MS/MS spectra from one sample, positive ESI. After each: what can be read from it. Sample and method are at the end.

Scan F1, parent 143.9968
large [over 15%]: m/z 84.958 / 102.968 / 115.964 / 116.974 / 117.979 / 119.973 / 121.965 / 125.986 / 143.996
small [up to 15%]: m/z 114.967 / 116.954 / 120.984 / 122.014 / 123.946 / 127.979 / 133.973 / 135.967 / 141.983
Reads as inorganic or metal-containing ion. Estimated probability 0.80. RT 14.7 min.

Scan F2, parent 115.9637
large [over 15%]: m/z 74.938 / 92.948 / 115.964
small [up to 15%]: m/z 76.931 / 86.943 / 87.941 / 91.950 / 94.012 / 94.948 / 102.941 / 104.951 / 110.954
Reads as inorganic or metal-containing ion. Estimated probability 0.80. RT 14.7 min.

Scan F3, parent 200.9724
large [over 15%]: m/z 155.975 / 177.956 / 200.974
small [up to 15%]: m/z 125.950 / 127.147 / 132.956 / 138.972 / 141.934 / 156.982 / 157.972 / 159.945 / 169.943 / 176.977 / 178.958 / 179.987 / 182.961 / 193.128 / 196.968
Mass differences fit H2O to 182.961, CO2 to 156.982. No confident formula. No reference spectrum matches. RT 14.7 min.

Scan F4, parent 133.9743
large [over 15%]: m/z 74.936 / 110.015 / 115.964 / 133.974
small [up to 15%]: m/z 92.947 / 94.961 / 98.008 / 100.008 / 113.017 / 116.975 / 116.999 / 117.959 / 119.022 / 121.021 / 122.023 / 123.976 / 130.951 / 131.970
Reads as inorganic or metal-containing ion. Estimated probability 0.80. RT 14.7 min.

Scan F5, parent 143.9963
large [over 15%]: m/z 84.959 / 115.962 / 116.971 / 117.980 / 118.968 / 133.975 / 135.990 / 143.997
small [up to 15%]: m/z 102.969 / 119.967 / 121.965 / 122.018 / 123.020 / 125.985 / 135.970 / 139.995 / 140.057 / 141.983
Reads as inorganic or metal-containing ion. Estimated probability 0.80. RT 14.7 min.

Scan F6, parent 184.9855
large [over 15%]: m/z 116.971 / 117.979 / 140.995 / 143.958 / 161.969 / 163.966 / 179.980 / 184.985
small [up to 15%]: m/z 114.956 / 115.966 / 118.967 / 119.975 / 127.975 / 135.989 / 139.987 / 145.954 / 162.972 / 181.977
Reads as inorganic or metal-containing ion. Estimated probability 0.80. RT 14.7 min.

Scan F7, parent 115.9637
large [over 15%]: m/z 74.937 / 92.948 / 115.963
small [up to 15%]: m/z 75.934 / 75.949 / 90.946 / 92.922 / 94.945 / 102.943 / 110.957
Reads as inorganic or metal-containing ion. Estimated probability 0.80. RT 14.7 min.

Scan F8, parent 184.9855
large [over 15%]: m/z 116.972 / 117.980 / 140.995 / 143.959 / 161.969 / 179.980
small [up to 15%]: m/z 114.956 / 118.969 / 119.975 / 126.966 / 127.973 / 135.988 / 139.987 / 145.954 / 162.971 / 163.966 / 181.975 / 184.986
Reads as inorganic or metal-containing ion. Estimated probability 0.80. RT 14.7 min.

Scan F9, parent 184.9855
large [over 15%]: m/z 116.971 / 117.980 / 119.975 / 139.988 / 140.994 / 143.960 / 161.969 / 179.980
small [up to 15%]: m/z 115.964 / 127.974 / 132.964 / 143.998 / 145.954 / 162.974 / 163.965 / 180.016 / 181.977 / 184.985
Reads as inorganic or metal-containing ion. Estimated probability 0.80. RT 14.7 min.

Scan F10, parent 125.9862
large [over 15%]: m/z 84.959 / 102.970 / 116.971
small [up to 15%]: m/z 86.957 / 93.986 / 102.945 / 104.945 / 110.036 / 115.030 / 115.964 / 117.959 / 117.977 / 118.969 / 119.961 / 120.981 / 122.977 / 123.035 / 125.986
Reads as inorganic or metal-containing ion. Estimated probability 0.80. RT 14.7 min.

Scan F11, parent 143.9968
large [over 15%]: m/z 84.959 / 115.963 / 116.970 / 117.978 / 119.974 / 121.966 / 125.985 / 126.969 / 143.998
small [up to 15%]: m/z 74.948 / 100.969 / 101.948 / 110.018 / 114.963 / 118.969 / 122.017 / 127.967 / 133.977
Reads as inorganic or metal-containing ion. Estimated probability 0.80. RT 14.7 min.

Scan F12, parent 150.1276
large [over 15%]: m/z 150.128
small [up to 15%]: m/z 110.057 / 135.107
Best ion formula, uncertain: C10H16N+. This scan alone may not settle the call. RT 14.7 min.

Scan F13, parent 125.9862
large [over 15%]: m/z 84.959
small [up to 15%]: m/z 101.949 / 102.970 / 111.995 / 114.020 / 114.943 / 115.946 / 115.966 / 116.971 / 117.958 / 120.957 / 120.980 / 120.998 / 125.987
Reads as inorganic or metal-containing ion. Estimated probability 0.80. RT 14.8 min.

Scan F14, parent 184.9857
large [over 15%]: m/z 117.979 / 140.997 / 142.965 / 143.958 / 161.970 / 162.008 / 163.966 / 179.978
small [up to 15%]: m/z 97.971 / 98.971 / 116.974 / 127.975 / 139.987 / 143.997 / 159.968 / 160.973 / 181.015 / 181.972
Reads as inorganic or metal-containing ion. Estimated probability 0.80. RT 14.8 min.

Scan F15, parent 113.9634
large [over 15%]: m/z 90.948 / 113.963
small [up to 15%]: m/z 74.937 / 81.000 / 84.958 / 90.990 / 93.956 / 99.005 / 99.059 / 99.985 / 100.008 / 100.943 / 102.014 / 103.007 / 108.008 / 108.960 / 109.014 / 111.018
Reads as inorganic or metal-containing ion. Estimated probability 0.80. RT 14.8 min.

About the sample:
Sample origin: Mus musculus
MS platform: Bruker impact HD (Q-TOF)
Time: embryonic day 17.5
Title: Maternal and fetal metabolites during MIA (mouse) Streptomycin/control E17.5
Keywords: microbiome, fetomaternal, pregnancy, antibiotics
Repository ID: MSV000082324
